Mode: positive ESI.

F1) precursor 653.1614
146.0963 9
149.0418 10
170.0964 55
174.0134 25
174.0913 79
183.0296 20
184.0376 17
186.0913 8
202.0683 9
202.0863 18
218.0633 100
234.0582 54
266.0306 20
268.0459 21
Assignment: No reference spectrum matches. No confident formula. Fragments with one fitting formula: 170.0964 C12H12N+. Retention time: 42.6 min.

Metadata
Source given for the study: environmental samples
Method: carbonyl derivatization
Study: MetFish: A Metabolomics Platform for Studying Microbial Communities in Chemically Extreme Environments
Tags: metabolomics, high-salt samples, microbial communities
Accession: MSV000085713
